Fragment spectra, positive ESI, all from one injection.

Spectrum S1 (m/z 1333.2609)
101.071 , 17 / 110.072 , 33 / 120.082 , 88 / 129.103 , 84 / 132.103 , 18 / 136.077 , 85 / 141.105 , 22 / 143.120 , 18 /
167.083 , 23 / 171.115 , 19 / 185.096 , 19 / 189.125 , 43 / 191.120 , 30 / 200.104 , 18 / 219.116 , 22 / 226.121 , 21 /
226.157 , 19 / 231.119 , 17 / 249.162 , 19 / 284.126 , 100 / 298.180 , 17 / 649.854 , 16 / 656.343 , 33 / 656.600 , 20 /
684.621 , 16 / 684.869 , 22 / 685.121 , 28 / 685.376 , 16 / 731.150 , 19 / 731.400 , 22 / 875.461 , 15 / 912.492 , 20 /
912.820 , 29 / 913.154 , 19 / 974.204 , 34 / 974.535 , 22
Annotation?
Fragments with one fitting formula: 136.077 C8H10NO+, 101.071 C4H9N2O+. Often a marker: 136.077 (tyrosine immonium); isomers are possible. Retention time: 393 s.

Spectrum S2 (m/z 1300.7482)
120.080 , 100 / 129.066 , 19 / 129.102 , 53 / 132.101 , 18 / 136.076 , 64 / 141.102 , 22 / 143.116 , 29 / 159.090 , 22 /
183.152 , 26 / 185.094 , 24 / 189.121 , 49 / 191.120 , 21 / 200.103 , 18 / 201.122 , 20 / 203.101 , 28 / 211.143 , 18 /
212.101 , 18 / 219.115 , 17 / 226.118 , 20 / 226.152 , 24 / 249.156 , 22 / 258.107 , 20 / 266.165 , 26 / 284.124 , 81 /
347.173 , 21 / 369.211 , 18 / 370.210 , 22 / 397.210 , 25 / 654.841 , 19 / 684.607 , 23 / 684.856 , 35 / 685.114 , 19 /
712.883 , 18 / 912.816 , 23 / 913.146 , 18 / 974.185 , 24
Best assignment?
No confident match or formula. Retention time: 397 s.

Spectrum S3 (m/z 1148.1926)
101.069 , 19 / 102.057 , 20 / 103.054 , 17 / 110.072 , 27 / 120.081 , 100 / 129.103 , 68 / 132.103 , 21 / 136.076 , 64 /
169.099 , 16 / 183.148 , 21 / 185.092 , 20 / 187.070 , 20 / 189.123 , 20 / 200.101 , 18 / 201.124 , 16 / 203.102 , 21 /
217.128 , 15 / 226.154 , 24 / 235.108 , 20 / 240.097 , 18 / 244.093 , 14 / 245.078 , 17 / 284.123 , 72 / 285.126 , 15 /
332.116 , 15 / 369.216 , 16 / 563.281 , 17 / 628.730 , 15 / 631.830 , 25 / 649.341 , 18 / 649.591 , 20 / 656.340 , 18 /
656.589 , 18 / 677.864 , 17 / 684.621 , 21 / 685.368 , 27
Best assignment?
Fragments with one fitting formula: 132.103 C6H14NO2+, 103.054 C8H7+. Retention time: 397 s.

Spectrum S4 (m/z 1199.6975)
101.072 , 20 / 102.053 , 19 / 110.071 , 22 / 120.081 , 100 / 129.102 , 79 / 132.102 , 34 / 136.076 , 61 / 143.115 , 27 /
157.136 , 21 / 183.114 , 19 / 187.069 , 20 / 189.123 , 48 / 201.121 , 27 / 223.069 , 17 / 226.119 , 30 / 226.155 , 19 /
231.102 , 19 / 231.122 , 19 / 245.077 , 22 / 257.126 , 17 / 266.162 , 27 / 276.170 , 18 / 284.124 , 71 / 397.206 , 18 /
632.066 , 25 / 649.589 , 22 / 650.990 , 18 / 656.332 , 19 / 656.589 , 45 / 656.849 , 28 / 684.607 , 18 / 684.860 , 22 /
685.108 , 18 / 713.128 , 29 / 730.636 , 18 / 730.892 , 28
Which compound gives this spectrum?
Fragments with one fitting formula: 132.102 C6H14NO2+, 101.072 C4H9N2O+. Retention time: 398 s.

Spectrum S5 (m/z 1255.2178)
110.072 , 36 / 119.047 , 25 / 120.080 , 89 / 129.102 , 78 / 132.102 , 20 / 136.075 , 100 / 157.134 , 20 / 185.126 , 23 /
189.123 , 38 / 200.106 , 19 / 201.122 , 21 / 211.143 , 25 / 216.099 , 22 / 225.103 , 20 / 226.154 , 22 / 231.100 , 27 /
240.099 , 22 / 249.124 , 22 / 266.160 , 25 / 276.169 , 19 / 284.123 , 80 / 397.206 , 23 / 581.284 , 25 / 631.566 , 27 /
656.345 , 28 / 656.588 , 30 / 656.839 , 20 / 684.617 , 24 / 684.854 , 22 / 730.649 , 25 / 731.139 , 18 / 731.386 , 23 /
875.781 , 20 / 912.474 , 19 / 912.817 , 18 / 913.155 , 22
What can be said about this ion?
Fragments with one fitting formula: 157.134 C8H17N2O+. Retention time: 398 s.

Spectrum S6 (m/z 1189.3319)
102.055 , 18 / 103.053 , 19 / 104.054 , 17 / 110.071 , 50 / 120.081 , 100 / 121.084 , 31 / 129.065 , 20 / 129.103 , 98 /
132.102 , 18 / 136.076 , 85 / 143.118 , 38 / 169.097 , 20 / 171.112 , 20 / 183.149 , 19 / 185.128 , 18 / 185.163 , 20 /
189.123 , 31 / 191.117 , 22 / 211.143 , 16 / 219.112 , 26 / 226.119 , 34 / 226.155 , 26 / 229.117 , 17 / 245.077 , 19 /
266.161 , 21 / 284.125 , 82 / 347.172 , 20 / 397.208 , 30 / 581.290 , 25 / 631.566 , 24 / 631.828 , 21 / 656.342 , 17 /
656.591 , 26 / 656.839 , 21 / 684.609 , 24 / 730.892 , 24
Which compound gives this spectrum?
Fragments with one fitting formula: 102.055 C4H8NO2+. Retention time: 399 s.

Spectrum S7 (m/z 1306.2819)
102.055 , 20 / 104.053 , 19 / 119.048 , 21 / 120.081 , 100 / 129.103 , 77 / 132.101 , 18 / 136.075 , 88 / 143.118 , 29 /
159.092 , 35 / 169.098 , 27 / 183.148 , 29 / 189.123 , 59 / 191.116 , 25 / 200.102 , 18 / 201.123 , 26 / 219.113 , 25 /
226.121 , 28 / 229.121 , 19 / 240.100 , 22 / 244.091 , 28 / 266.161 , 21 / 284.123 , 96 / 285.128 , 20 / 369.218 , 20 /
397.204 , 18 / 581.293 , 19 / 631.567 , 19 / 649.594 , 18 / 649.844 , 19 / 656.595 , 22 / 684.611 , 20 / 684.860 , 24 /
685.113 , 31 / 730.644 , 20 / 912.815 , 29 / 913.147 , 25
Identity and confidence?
Fragments with one fitting formula: 102.055 C4H8NO2+. Retention time: 399 s.

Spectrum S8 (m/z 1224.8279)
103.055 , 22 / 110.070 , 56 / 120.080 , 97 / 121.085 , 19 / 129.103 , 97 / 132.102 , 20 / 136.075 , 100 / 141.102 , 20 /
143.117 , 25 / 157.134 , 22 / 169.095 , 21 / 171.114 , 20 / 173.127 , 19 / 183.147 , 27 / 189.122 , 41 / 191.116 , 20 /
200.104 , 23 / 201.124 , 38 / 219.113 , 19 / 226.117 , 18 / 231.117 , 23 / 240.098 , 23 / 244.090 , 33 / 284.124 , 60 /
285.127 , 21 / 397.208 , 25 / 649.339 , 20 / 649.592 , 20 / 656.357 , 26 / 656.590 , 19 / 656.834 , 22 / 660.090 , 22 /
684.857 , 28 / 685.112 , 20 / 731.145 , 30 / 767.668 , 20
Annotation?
Tentatively CC=CCC(C)C(O)C1C(=O)NC(CC)C(=O)N(C)CC(=O)N(C)C(C(C)CC)C(=O)NC(C(C)C)C(=O)N(C)C(CC(C)C)C(=O)NC(C)C(=O)NC(C)C(=O)N(C)C(CC(C)C)C(=O)N(C)C(CC(C)C)C(=O)N(C)C(C(C)C)C(=O)N1C or a related isomer (C62H111N11O12, [M+Na]+). Class: Peptidomimetics. (p = 0.52). Retention time: 399 s.
Chance of each structure for C62H111N11O12 [M+Na]+: Isocyclosporin A, CC=CCC(C)C1OC(=O)C(C(C)C)N(C)C(=O)C(CC(C)C)N(C)C(=O)C(CC(C)C)N(C)C(=O)C(C)NC(=O)C(C)NC(=O)C(CC(C)C)N(C)C(=O)C(C(C)C)NC(=O)C(CC(C)C)N(C)C(=O)CN(C)C(=O)C(CC)NC(=O)C1NC (8%); CC=CCC(C)C(O)C1C(=O)NC(CC)C(=O)N(C)CC(=O)N(C)C(C(C)CC)C(=O)NC(C(C)C)C(=O)N(C)C(CC(C)C)C(=O)NC(C)C(=O)NC(C)C(=O)N(C)C(CC(C)C)C(=O)N(C)C(CC(C)C)C(=O)N(C)C(C(C)C)C(=O)N1C (5%); other (87%)
Peaks: 183.147 C8H20N2NaO+; 157.134 C8H17N2O+; 143.117 C7H15N2O+; 141.102 C7H13N2O+; 136.075 C8H10NO+; 132.102 C6H14NO2+; 110.070 C5H8N3+; 103.055 C8H7+

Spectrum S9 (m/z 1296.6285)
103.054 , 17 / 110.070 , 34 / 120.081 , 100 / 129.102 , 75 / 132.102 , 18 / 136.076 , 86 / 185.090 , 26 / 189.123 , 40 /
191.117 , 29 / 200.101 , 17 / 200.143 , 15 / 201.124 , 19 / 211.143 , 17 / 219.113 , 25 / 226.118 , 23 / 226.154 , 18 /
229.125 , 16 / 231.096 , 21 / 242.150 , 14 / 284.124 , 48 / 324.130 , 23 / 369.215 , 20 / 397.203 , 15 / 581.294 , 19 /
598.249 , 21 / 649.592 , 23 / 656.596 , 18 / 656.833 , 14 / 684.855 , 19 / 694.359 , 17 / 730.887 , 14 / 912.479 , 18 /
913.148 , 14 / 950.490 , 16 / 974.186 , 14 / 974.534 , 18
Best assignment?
Fragments with one fitting formula: 103.054 C8H7+. Retention time: 399 s.

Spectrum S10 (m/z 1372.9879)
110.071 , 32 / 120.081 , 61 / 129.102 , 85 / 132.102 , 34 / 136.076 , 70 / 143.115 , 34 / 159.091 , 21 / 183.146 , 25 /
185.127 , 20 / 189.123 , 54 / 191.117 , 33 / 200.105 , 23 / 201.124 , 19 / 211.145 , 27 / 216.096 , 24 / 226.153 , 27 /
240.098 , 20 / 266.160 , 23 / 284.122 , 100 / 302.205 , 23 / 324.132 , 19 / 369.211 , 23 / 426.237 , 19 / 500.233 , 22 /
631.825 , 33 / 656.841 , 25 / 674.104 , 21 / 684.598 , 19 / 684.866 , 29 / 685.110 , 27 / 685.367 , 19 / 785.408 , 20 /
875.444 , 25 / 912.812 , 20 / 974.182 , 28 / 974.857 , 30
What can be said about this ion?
Fragments with one fitting formula: 136.076 C8H10NO+. Often a marker: 136.076 (tyrosine immonium); isomers are possible. Retention time: 400 s.

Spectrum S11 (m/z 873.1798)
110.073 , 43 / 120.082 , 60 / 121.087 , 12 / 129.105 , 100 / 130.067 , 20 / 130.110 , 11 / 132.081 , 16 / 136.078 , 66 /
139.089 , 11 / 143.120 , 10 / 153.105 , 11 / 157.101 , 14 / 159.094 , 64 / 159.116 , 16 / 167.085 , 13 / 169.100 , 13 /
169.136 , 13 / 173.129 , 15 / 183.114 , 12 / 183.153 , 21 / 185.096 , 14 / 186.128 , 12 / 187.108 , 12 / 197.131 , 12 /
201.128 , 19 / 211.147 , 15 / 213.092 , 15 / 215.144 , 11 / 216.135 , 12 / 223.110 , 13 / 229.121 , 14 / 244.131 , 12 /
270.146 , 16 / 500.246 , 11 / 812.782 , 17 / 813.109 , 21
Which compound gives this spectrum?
Fragments with one fitting formula: 157.101 C12H13+, 132.081 C9H10N+. Retention time: 400 s.

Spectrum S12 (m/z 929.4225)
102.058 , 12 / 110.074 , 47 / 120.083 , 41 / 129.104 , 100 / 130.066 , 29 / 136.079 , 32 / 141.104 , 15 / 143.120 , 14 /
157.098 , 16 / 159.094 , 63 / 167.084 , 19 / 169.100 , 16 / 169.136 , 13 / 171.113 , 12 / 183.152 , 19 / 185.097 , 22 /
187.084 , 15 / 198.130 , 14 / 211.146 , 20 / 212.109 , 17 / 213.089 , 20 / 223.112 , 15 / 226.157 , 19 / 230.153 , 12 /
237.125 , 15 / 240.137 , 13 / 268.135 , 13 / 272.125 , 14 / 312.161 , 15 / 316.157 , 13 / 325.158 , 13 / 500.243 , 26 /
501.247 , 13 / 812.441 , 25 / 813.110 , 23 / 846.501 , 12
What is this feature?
No confident match or formula. Retention time: 401 s.

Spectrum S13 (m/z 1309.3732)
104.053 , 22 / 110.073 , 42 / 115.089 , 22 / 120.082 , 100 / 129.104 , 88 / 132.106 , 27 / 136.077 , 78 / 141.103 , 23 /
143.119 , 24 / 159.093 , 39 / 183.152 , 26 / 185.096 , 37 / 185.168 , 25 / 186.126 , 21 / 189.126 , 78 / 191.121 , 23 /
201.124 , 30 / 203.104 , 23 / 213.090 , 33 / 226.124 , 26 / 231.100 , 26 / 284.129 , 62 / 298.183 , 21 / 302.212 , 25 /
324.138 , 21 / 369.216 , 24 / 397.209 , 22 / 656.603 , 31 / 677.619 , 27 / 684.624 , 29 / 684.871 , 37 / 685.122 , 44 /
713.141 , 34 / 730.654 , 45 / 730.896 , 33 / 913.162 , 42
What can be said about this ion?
Fragments with one fitting formula: 141.103 C7H13N2O+. Retention time: 401 s.

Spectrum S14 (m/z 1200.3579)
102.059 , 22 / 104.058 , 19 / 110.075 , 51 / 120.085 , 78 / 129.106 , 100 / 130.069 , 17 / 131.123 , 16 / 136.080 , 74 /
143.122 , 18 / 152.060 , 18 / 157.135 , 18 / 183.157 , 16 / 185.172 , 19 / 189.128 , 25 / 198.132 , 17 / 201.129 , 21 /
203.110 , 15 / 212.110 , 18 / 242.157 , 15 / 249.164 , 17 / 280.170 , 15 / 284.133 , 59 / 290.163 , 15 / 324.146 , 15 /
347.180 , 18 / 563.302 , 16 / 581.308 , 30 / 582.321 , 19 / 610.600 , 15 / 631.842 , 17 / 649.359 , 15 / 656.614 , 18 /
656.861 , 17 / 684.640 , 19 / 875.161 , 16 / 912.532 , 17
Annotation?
Not annotated. Retention time: 402 s.

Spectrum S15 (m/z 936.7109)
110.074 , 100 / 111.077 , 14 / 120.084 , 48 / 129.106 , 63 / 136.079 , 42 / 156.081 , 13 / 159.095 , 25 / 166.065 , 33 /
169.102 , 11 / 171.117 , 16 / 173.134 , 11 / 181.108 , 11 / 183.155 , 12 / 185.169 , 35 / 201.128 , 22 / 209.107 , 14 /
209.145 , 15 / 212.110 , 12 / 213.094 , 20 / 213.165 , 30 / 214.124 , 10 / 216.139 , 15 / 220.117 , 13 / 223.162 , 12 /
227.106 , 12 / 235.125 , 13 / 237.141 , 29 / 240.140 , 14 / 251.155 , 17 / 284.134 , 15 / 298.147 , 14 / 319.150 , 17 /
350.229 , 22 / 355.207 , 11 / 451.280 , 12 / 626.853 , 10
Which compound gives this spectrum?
Fragments with one fitting formula: 171.117 C13H15+, 156.081 C11H10N+. Retention time: 407 s.

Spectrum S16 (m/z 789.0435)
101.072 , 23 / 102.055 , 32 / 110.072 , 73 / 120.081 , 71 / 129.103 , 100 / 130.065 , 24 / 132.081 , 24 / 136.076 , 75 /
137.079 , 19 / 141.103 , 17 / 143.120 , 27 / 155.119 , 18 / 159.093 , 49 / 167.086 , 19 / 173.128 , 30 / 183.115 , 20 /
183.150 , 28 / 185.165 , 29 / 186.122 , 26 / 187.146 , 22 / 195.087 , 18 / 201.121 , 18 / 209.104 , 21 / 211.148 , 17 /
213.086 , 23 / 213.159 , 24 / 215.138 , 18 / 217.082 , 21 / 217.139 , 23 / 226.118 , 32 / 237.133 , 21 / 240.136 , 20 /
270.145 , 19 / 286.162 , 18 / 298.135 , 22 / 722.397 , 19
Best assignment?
Fragments with one fitting formula: 141.103 C7H13N2O+, 136.076 C8H10NO+, 132.081 C9H10N+, 130.065 C9H8N+, 102.055 C4H8NO2+, 101.072 C4H9N2O+. Often a marker: 136.076 (tyrosine immonium), 130.065 (indole methylene); isomers are possible. Retention time: 417 s.

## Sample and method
Organism or sample type: Homo sapiens
MS platform: maXis
Preparation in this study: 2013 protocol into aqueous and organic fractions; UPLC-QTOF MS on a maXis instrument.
Method: aqueous extract, maXis
Material: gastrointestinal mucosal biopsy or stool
Project: Human dataset
Keywords: Human, Gastrointestinal tract
MassIVE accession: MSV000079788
